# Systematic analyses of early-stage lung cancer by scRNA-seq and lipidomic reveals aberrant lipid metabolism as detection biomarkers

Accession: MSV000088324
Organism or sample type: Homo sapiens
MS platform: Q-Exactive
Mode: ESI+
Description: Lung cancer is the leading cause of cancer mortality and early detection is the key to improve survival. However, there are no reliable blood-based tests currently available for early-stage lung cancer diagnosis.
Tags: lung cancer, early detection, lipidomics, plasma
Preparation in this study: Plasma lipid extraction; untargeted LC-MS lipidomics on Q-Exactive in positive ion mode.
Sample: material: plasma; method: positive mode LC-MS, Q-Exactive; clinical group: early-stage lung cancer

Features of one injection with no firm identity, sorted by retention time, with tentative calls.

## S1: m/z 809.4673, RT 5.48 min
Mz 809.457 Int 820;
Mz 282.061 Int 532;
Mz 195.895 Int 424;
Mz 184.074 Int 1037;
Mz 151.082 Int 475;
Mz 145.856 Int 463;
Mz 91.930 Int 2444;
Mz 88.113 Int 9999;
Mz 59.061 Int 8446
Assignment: Small ions: 88.113 C5H14N+, 59.061 C2H7N2+.

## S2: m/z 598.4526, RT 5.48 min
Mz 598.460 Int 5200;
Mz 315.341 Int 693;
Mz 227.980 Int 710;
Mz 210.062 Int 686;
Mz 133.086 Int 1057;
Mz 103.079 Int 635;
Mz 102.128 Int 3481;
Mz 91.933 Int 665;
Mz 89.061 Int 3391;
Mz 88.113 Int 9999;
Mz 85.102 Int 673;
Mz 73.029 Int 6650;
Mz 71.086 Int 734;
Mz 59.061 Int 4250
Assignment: Ion formula probably C30H64NO10+. The call may need more than this one scan. (p = 0.58).
Assigned peaks: 71.086: C5H11+; 73.029: C3H5O2+; 85.102: C6H13+; 89.061: C4H9O2+; 133.086: C6H13O3+; 210.062: C6H12NO7+; 598.460: C30H64NO10+ precursor

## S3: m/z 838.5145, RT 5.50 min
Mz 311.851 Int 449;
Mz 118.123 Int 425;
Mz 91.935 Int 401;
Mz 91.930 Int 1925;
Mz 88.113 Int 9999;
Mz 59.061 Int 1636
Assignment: Small ions: 88.113 C5H14N+, 59.061 C2H7N2+.

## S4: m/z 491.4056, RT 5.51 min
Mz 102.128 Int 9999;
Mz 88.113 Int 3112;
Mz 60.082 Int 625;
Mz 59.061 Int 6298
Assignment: Ranked ion formulas (unconfirmed): C26H55N2O6+, score 0.81. Under C26H55N2O6+: fragments: 102.128 C6H16N+, 88.113 C5H14N+, 60.082 C3H10N+, 59.061 C2H7N2+.

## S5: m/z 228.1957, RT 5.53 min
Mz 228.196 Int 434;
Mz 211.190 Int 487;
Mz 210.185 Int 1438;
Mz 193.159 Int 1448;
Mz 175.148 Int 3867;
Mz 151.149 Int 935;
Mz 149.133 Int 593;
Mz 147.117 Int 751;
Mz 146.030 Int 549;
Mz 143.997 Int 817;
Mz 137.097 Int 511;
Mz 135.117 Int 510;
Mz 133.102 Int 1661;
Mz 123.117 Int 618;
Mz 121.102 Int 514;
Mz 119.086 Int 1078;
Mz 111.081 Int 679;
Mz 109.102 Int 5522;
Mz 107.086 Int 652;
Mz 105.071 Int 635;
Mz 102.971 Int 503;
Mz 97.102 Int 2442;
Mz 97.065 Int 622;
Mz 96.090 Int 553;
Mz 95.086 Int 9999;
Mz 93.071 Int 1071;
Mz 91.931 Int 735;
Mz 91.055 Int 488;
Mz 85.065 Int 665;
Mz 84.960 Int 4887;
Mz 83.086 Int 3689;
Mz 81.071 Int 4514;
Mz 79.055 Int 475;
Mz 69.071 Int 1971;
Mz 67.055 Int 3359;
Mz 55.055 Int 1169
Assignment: C13H26NO2+; most likely C13H25NO2 as [M+H]+. No structure assigned. Class: Carboxylic acids and derivatives. (p = 0.85).
Assigned peaks: 55.055: C4H7+; 67.055: C5H7+; 69.071: C5H9+; 79.055: C6H7+; 81.071: C6H9+; 83.086: C6H11+; 85.065: C5H9O+; 91.055: C7H7+; 93.071: C7H9+; 95.086: C7H11+; 97.065: C6H9O+; 97.102: C7H13+; 105.071: C8H9+; 107.086: C8H11+; 109.102: C8H13+; 111.081: C7H11O+; 119.086: C9H11+; 121.102: C9H13+; 123.117: C9H15+; 133.102: C10H13+ loss of C3H13NO2; 135.117: C10H15+ loss of C3H11NO2; 147.117: C11H15+ loss of C2H11NO2; 149.133: C11H17+ loss of C2H9NO2; 151.149: C11H19+ loss of C2H7NO2; 175.148: C13H19+ loss of 2 H2O + NH3; 193.159: C13H21O+ loss of H2O + NH3; 210.185: C13H24NO+ loss of H2O; 228.196: C13H26NO2+ precursor

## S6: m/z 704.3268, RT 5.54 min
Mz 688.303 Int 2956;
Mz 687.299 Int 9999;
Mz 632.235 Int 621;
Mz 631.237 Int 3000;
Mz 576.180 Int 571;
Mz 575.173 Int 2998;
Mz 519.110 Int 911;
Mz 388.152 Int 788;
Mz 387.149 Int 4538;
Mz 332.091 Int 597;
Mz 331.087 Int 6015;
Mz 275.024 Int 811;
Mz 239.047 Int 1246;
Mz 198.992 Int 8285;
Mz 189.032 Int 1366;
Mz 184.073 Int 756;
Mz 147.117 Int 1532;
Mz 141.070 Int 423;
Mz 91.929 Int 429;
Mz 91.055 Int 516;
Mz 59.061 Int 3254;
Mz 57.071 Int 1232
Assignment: Small ions: 147.117 C11H15+, 91.055 C7H7+, 59.061 C2H7N2+, 57.071 C4H9+.

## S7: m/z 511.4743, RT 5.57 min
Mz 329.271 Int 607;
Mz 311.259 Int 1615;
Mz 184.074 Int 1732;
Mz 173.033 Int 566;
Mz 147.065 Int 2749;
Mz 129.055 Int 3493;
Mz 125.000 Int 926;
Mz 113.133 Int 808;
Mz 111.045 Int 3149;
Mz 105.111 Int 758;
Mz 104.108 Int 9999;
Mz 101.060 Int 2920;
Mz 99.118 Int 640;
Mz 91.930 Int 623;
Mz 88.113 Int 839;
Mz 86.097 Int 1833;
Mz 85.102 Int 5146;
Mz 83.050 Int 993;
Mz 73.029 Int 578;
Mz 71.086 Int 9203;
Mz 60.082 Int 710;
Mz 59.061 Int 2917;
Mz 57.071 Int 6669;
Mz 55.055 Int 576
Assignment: Small ions: 113.133 C8H17+, 104.108 C5H14NO+, 99.118 C7H15+, 88.113 C5H14N+, 86.097 C5H12N+, 85.102 C6H13+, 73.029 C3H5O2+, 71.086 C5H11+, 60.082 C3H10N+, 59.061 C2H7N2+, 57.071 C4H9+, 55.055 C4H7+. Often a marker: 104.108 (choline); isomers are possible.

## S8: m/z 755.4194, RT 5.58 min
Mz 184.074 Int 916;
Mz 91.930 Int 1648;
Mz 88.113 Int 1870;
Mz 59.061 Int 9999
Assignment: Ranked ion formulas (unconfirmed): C35H59N6O12+, score 0.50. The first would be C35H58N6O12 as [M+H]+. Under C35H59N6O12+: main product ions: 184.074 C7H10N3O3+, 88.113 C5H14N+, 59.061 C2H7N2+.

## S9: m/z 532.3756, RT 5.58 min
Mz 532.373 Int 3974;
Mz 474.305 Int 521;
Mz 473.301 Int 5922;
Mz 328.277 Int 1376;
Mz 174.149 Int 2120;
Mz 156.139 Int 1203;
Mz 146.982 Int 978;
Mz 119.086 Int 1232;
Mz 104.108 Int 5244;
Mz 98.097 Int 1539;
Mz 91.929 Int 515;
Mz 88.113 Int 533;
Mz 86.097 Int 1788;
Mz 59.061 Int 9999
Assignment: C26H56NNaO6P+; most likely C26H56NO6P as [M+Na]+. No structure assigned. Class: Glycerophospholipids. (p = 0.98).
Assigned peaks: 86.097: C5H12N+; 88.113: C5H14N+; 98.097: C6H12N+; 104.108: C5H14NO+; 119.086: C9H11+; 146.982: C2H5NaO4P+; 156.139: C9H18NO+; 174.149: C9H20NO2+; 473.301: C23H47NaO6P+ loss of C3H9N; 532.373: C26H56NNaO6P+ precursor

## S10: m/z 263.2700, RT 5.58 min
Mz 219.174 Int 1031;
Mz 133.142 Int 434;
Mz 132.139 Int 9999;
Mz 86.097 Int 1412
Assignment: Ion formula probably C14H35N2O2+. (p = 0.78).
Assigned peaks: 86.097: C5H12N+; 132.139: C7H18NO+

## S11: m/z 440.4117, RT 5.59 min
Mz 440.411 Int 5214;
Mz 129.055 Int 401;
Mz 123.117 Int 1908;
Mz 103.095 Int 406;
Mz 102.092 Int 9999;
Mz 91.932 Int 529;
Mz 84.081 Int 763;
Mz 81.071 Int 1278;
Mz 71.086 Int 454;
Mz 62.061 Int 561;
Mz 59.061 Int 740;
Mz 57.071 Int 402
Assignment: Ranked ion formulas (unconfirmed): C27H54NO3+, score 0.61. The first would be C27H53NO3 as [M+H]+. Under C27H54NO3+: assigned ions: 129.055 C6H9O3+, 123.117 C9H15+, 102.092 C5H12NO+, 84.081 C5H10N+, 81.071 C6H9+, 71.086 C5H11+, 62.061 C2H8NO+, 57.071 C4H9+. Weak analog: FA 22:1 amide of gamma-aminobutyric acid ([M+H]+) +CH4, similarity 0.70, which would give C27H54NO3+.

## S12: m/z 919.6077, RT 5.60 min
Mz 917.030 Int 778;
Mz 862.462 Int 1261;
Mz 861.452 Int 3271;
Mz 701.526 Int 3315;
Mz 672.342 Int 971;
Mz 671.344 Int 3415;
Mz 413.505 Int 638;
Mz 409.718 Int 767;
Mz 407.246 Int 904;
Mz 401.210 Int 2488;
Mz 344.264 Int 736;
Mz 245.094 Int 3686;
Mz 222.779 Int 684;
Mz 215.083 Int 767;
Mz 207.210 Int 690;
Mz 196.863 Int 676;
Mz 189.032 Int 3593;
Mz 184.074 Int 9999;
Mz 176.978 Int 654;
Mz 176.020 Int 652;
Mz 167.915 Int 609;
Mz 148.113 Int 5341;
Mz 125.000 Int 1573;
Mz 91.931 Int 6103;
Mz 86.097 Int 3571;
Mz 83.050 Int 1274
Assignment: Small ions: 148.113 C10H14N+, 86.097 C5H12N+, 83.050 C5H7O+.

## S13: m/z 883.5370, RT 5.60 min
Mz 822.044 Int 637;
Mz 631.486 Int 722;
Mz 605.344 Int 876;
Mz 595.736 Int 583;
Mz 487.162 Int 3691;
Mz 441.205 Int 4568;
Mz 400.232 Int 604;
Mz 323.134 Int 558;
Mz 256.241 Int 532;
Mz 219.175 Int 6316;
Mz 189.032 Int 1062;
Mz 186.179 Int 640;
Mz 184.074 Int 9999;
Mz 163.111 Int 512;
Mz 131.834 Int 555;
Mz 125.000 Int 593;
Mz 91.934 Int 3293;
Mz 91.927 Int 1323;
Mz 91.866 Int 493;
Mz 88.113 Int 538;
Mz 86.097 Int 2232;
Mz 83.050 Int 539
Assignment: Small ions: 88.113 C5H14N+, 86.097 C5H12N+.

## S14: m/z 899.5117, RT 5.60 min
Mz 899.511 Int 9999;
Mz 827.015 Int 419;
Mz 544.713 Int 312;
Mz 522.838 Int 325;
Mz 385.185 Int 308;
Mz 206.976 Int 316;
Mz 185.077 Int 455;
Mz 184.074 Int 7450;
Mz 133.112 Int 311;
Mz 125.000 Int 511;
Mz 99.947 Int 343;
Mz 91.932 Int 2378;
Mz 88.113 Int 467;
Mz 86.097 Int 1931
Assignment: Small ions: 88.113 C5H14N+, 86.097 C5H12N+.

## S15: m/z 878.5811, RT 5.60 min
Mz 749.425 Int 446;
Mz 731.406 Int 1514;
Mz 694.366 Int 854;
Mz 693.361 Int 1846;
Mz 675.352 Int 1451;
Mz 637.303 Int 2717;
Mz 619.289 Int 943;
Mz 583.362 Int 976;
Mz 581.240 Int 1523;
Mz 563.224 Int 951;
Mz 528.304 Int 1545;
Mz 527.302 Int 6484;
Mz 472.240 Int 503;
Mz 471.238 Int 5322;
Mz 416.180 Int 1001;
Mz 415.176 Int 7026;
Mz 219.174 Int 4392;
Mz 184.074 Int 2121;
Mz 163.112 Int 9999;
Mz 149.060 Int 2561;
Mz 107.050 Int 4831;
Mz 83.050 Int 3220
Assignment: C52H80NO10+; most likely C52H76O10 as [M+NH4]+. No structure assigned. Class: Benzene and substituted derivatives. (p = 0.76).
Assigned peaks: 83.050: C5H7O+; 107.050: C7H7O+; 149.060: C9H9O2+; 163.112: C11H15O+; 184.074: C9H12O4+•; 219.174: C15H23O+; 415.176: C23H27O7+; 471.238: C27H35O7+; 527.302: C31H43O7+; 581.240: C32H37O10+; 583.362: C35H51O7+; 637.303: C36H45O10+; 749.425: C44H61O10+

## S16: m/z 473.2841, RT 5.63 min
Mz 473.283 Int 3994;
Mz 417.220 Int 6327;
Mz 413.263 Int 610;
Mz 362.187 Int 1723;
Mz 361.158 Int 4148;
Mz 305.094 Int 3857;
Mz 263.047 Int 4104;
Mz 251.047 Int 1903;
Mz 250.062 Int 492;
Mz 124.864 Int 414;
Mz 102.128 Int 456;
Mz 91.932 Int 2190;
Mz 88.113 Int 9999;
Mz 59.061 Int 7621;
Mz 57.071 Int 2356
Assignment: Small ions: 88.113 C5H14N+, 59.061 C2H7N2+, 57.071 C4H9+.
